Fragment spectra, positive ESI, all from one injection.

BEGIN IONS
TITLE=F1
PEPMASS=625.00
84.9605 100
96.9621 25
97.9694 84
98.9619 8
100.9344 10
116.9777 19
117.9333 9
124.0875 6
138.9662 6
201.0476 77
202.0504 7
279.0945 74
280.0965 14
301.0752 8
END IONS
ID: Likely inorganic or metal-containing ion. (p = 0.80). RT 1176 s.

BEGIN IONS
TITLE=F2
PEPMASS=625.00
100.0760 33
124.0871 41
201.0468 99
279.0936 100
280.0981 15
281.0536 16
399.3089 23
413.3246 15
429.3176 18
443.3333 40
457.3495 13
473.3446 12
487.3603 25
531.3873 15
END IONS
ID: Likely siloxane background ion. This scan alone may not settle the call. (p = 0.93). RT 919 s.

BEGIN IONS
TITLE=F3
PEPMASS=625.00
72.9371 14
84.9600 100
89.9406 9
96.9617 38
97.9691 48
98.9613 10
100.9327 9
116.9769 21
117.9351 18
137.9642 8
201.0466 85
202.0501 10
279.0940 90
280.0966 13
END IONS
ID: Likely inorganic or metal-containing ion. (p = 0.80). RT 1072 s.

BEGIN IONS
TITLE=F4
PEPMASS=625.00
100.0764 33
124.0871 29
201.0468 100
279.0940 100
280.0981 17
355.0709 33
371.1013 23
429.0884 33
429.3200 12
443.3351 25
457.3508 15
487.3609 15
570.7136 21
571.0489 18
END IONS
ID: Likely siloxane background ion. This scan alone may not settle the call. (p = 0.93). RT 855 s.

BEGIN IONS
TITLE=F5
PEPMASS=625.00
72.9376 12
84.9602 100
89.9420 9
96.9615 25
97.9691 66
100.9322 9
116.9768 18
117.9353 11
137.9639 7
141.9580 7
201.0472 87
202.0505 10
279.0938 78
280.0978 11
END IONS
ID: Likely inorganic or metal-containing ion. (p = 0.80). RT 1112 s.

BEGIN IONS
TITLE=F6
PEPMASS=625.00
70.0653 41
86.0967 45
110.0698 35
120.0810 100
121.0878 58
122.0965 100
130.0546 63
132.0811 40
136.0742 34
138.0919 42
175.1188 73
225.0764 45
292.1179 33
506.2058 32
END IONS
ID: Likely inorganic or metal-containing ion. This scan alone may not settle the call. (p = 0.78). RT 132 s.

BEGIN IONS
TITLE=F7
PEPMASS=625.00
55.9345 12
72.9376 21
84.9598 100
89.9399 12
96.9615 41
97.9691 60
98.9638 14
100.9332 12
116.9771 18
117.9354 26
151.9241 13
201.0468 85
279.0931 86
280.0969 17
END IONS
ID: Likely inorganic or metal-containing ion. (p = 0.80). RT 1048 s.

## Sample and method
Source given for the study: cover crops
Setting: hydroponic
Method: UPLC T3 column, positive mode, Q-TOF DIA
Material: root exudate
Study: CoverCrop RootExudates LCMS/MS DIA
